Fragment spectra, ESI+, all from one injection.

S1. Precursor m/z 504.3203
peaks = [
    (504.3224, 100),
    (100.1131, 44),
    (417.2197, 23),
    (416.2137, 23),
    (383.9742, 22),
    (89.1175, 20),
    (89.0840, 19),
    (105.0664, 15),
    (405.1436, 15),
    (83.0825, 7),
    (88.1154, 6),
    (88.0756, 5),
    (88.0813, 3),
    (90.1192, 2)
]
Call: Fragments with one fitting formula: 100.1131 C6H14N+, 88.0756 C4H10NO+. Retention 0.7 min.

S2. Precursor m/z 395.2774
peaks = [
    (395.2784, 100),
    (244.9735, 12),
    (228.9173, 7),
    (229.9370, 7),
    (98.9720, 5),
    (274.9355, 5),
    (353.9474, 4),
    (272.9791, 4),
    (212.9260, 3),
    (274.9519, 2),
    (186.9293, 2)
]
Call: Ion formula C21H40NaO5+; adduct and structure open. This ion alone may not settle the call. Retention 2.8 min.

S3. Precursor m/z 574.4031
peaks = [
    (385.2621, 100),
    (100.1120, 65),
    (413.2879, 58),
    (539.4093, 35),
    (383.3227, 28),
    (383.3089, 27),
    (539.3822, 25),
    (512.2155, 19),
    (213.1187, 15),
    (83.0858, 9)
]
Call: Fragments with one fitting formula: 100.1120 C6H14N+, 83.0858 C6H11+. Retention 3.2 min.

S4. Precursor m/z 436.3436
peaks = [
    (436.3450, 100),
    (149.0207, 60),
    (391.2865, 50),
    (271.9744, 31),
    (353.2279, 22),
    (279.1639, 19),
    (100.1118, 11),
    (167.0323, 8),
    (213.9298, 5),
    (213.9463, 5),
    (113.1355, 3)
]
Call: Losses from the precursor: C2H7N to 391.2865. Fragments with one fitting formula: 100.1118 C6H14N+. Retention 6.6 min.

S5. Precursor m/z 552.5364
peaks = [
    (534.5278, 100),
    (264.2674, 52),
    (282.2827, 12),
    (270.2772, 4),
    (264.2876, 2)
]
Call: Probably Cer 35:1;O2, C35H69NO3, as [M+H]+. Retention 7.4 min.
Peak assignments: 264.2674: C18H34N+ | 534.5278: C35H68NO2+ (H2O lost)

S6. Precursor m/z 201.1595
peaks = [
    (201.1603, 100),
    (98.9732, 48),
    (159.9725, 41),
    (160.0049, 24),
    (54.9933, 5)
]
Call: Tentative composition C10H21N2O2+. Much of the strong signal is not assigned to this ion. Retention 7.8 min.

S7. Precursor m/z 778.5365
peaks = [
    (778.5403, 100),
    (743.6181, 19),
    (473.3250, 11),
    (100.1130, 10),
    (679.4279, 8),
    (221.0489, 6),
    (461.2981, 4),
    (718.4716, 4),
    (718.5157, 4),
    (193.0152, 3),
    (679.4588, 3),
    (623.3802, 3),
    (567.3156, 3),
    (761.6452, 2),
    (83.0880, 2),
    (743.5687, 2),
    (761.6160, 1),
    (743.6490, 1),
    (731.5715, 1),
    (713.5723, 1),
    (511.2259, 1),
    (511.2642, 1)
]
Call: Losses from the precursor: C2H4O2 to 718.5157. Fragments with one fitting formula: 100.1130 C6H14N+. Retention 8.3 min.

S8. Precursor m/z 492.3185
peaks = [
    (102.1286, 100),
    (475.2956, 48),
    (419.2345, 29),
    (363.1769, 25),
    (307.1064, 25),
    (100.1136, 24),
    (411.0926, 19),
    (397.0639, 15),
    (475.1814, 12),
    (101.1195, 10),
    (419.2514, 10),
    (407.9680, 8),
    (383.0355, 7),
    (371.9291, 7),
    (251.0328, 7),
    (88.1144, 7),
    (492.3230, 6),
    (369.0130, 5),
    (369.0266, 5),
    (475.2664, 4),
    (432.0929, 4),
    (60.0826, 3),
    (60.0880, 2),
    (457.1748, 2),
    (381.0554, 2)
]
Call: Losses from the precursor: NH3 to 475.2956. Fragments with one fitting formula: 102.1286 C6H16N+. Formula candidates: C30H42N3O3+ (score 0.20, explains 43%). Retention 9.0 min.

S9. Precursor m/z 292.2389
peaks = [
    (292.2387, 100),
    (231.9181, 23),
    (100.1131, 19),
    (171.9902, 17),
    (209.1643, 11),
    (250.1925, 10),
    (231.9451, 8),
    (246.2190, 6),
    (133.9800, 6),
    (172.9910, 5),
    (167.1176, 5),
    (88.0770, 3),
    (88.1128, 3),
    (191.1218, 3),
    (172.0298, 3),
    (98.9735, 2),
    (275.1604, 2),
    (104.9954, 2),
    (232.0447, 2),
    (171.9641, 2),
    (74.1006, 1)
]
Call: Losses from the precursor: C3H6 to 250.1925. Fragments with one fitting formula: 100.1131 C6H14N+, 88.1128 C5H14N+, 88.0770 C4H10NO+. Retention 9.1 min.

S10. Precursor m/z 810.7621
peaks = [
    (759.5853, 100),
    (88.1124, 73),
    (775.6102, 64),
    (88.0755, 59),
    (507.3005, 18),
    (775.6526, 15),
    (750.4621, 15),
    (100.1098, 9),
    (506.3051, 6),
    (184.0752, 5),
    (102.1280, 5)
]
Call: Fragments with one fitting formula: 102.1280 C6H16N+, 88.1124 C5H14N+, 88.0755 C4H10NO+. Retention 9.8 min.

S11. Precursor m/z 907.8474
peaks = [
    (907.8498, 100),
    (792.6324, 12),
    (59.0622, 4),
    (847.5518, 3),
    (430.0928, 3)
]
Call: Ion formula C57H112NO6+; adduct and structure open. What was isolated is the M+1 isotope of that ion. Retention 11.0 min.

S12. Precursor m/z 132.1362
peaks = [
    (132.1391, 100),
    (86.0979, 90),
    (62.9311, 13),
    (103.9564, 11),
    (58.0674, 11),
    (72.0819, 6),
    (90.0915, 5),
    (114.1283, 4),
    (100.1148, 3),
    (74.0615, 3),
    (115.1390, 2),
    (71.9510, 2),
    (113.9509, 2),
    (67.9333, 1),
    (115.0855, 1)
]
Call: Fragments with one fitting formula: 72.0819 C4H10N+. Retention 13.0 min.

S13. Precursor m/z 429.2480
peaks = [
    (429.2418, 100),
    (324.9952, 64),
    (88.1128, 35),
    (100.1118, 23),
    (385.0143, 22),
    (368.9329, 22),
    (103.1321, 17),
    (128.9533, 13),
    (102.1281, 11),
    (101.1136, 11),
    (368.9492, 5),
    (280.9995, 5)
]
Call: Fragments with one fitting formula: 102.1281 C6H16N+, 100.1118 C6H14N+, 88.1128 C5H14N+. Retention 13.7 min.

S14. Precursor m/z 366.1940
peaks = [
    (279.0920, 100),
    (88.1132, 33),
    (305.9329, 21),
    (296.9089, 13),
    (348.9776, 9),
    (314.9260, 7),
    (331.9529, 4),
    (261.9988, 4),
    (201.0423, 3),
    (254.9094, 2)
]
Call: Fragments with one fitting formula: 88.1132 C5H14N+. Formula candidates: C16H32NO6S+ (score 0.28, explains 48%). Retention 17.6 min.

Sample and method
Sample: run type: standard; method: reversed-phase LC-MS, positive mode, QTOF; material: lipid standards
Study: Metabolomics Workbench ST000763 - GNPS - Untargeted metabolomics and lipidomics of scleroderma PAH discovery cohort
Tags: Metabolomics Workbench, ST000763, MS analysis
